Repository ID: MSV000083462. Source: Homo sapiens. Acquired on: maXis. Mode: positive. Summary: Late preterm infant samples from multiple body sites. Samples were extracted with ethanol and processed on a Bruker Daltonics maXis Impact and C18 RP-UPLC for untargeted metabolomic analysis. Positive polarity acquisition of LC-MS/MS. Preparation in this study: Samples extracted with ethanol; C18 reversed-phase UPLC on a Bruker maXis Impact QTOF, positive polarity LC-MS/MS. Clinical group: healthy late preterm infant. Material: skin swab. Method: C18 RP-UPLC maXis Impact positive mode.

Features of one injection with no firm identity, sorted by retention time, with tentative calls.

{"spectrum": "F1", "rtSec": 270, "precursorMz": 343.1567, "msms": [[105.034,870,"C7H5O+"],[106.040,50],[163.077,1000,"C10H11O2+"],[164.082,138],[197.013,134],[215.020,146],[258.103,87],[313.102,54]]}
Call: [M+H]+ of C20H22O5; best candidate, uncertain: Di(propylene glycol) dibenzoate, CC(COCC(C)OC(=O)c1ccccc1)OC(=O)c1ccccc1. Class: Benzene and substituted derivatives.
Candidates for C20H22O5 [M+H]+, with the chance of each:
Di(propylene glycol) dibenzoate, CC(COCC(C)OC(=O)c1ccccc1)OC(=O)c1ccccc1, p=0.60
2-(2-benzoyloxypropoxy)propyl benzoate, CC(COC(=O)c1ccccc1)OCC(C)OC(=O)c1ccccc1, p=0.11
3-(3-benzoyloxypropoxy)propyl benzoate, O=C(OCCCOCCCOC(=O)c1ccccc1)c1ccccc1, p=0.10
2-(1-benzoyloxypropan-2-yloxy)propyl benzoate, CC(COC(=O)c1ccccc1)OC(C)COC(=O)c1ccccc1, p=0.09
none of these, p=0.10

{"spectrum": "F2", "rtSec": 271, "precursorMz": 416.1930, "msms": [[105.034,258,"C7H5O+"],[149.061,524,"C9H9O2+"],[150.065,70],[160.993,57,"CH5O9+"],[163.075,61,"C10H11O2+"],[179.002,95],[197.016,145],[215.023,241],[258.101,106,"C11H16NO6+"],[267.055,69],[285.065,108],[295.086,129],[296.100,1000,"C10H18NO9+"],[297.100,92,"C14H17O7+"],[313.096,195],[371.075,58],[399.115,236],[400.123,49],[414.221,66]]}
Call: Best ion formula, uncertain: C19H30NO9+.

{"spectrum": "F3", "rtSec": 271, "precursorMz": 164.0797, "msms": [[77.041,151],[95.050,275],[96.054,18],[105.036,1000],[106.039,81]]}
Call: Ion formula C10H11O2+; adduct and structure open. What was isolated is the M+1 isotope of that ion.

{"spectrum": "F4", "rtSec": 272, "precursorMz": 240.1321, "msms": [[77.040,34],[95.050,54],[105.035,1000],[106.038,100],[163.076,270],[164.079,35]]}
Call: Tentative formulas, best first: C11H18N3O3+ (score 0.15, explains 92%).

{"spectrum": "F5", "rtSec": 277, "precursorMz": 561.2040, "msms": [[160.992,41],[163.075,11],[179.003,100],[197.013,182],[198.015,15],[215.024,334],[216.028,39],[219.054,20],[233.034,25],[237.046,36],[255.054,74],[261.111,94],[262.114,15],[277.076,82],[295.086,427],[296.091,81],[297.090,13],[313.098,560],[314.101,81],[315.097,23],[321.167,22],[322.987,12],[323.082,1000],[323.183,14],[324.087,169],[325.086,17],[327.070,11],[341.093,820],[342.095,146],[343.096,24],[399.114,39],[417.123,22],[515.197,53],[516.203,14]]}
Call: Tentative formulas, best first: C34H29N2O6+ (score 0.33, explains 94%).

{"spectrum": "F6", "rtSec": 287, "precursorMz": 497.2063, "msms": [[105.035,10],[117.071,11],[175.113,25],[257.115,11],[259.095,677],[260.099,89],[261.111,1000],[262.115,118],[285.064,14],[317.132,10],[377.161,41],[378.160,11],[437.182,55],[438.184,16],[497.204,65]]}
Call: Ion C22H34NaO11+, likely [M+Na]+ of C22H34O11; structure open. This scan alone may not settle the call.

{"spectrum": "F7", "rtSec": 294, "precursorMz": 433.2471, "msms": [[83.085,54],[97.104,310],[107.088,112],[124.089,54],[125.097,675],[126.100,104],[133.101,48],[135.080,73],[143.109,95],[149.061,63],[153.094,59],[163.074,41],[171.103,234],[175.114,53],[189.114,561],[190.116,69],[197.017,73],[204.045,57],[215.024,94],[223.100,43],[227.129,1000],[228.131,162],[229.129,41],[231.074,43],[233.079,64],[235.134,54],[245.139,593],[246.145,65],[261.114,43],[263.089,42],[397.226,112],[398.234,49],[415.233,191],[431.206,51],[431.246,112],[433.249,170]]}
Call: Reads as magnesium adduct ion (MgC18H39N3O5S+).

{"spectrum": "F8", "rtSec": 295, "precursorMz": 311.2223, "msms": [[77.040,66,"C6H5+"],[99.046,61,"C5H7O2+"],[105.035,544,"C7H5O+"],[107.086,52,"C8H11+"],[119.086,50,"C9H11+"],[125.097,62,"C8H13O+"],[131.088,55],[133.103,82,"C10H13+"],[135.117,48,"C10H15+"],[147.118,54,"C11H15+"],[149.061,1000,"C9H9O2+"],[151.114,52,"C10H15O+"],[153.093,75,"C9H13O2+"],[160.989,53],[163.109,64],[179.002,73],[197.009,59],[209.065,58],[215.022,119],[275.205,70],[309.204,67]]}
Call: Ion C18H31O4+, likely [M+H]+ of C18H30O4; structure open.

{"spectrum": "F9", "rtSec": 297, "precursorMz": 343.1530, "msms": [[95.048,74,"C6H7O+"],[105.035,905,"C7H5O+"],[106.038,145],[129.069,51,"C10H9+"],[133.102,51,"C10H13+"],[139.110,56,"C9H15O+"],[149.058,67],[155.075,73],[156.081,262],[157.088,118],[163.049,59],[163.076,1000,"C10H11O2+"],[164.079,65],[197.014,59],[204.047,92],[211.134,51,"C12H19O3+"],[215.026,67],[277.149,69],[293.212,65]]}
Call: Tentatively Di(propylene glycol) dibenzoate, CC(COCC(C)OC(=O)c1ccccc1)OC(=O)c1ccccc1 or a related isomer (C20H22O5, [M+H]+). This scan alone may not settle the call.
Candidates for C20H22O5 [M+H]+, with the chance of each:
Di(propylene glycol) dibenzoate, CC(COCC(C)OC(=O)c1ccccc1)OC(=O)c1ccccc1, p=0.39
2-(2-benzoyloxypropoxy)propyl benzoate, CC(COC(=O)c1ccccc1)OCC(C)OC(=O)c1ccccc1, p=0.23
3-(3-benzoyloxypropoxy)propyl benzoate, O=C(OCCCOCCCOC(=O)c1ccccc1)c1ccccc1, p=0.09
3-(2-benzoyloxypropoxy)propyl benzoate, CC(COCCCOC(=O)c1ccccc1)OC(=O)c1ccccc1, p=0.03
none of these, p=0.26

{"spectrum": "F10", "rtSec": 297, "precursorMz": 329.2338, "msms": [[81.071,45,"C6H9+"],[83.051,29],[93.071,27],[95.049,43,"C6H7O+"],[97.102,74,"C7H13+"],[99.081,34],[105.035,338,"C7H5O+"],[107.082,44],[109.101,71,"C8H13+"],[119.086,51,"C9H11+"],[121.101,35],[125.099,37],[133.097,30],[135.084,28],[135.116,34],[139.115,184],[147.112,31],[149.061,1000,"C9H9O2+"],[151.114,47],[153.089,29],[155.110,55],[157.122,144,"C9H17O2+"],[173.117,32],[177.131,33],[193.124,51],[197.014,31],[211.135,82,"C12H19O3+"],[215.024,57],[293.213,164,"C18H29O3+ (2 H2O lost)"]]}
Call: A weak lead: FA 18:2;O3, C18H32O5, [M+H]+.

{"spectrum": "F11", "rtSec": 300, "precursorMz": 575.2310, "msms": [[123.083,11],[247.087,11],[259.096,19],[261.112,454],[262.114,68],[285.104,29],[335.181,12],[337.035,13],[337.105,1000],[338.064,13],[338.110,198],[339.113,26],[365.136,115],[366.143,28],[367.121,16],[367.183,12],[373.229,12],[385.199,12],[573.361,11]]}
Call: Ion C31H36NaO9+, likely [M+Na]+ of C31H36O9; structure open. This scan alone may not settle the call.

{"spectrum": "F12", "rtSec": 301, "precursorMz": 211.1340, "msms": [[77.040,68,"C6H5+"],[91.055,67,"C7H7+"],[95.050,139,"C6H7O+"],[105.035,1000,"C7H5O+"],[106.038,57],[107.086,48,"C8H11+"],[149.060,864,"C9H9O2+ (C3H10O lost)"],[150.065,99]]}
Call: Ion C12H19O3+, likely [M+H]+ of C12H18O3; structure open. This scan alone may not settle the call.

{"spectrum": "F13", "rtSec": 304, "precursorMz": 583.2410, "msms": [[117.071,34,"C9H9+"],[143.086,245,"C11H11+"],[144.089,54],[157.101,47],[159.117,46,"C12H15+"],[201.129,296,"C14H17O+"],[202.133,64],[215.021,34,"C8H7O7+"],[219.138,38],[261.111,33],[261.147,65],[267.160,68],[283.128,68,"C16H20NaO3+"],[313.090,37],[337.107,47],[338.103,38],[343.155,160,"C18H24NaO5+"],[344.160,38],[385.190,50,"C19H29O8+"],[403.176,196,"C20H28NaO7+"],[463.131,33],[463.197,414],[464.203,120],[523.216,697,"C24H36NaO11+ (C2H4O2 lost)"],[524.226,243],[525.226,46,"C24H38NaO11+ (C2H2O2 lost)"],[558.011,49],[580.357,41],[581.378,38],[583.241,1000,"C26H40NaO13+ precursor"]]}
Call: Ion C26H40NaO13+, likely [M+Na]+ of C26H40O13; structure open.

{"spectrum": "F14", "rtSec": 308, "precursorMz": 165.0559, "msms": [[95.050,142,"C6H7O+ (C3H2O2 lost)"],[105.035,533,"C7H5O+ (C2H4O2 lost)"],[106.043,64],[121.030,1000,"C7H5O2+ (C2H4O lost)"],[122.046,53],[165.056,138,"C9H9O3+ precursor"]]}
Call: Best ion formula, uncertain: C9H9O3+. This scan alone may not settle the call.

{"spectrum": "F15", "rtSec": 308, "precursorMz": 447.1667, "msms": [[105.034,227,"C7H5O+"],[149.025,288,"C8H5O3+"],[149.060,1000,"C9H9O2+"],[150.064,93],[163.077,62,"C10H11O2+"],[189.112,28],[193.088,58,"C11H13O3+"],[197.010,37],[215.022,36],[227.134,24],[229.071,59,"C10H13O6+"],[233.077,56],[234.080,33],[241.143,58,"C13H21O4+"],[247.124,30],[259.154,24],[267.059,31],[285.062,52,"C12H13O8+"],[327.145,125,"C16H23O7+"],[333.096,80,"C17H17O7+"],[393.088,33],[429.253,33],[445.254,34],[447.161,24,"C23H27O9+ precursor"]]}
Call: Best ion formula, uncertain: C23H27O9+.
Candidates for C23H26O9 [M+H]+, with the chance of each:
O=C(OCCOCCOCCOCCOC(=O)c1ccccc1C(=O)O)c1ccccc1 (in silico), p=0.15
none of these, p=0.85
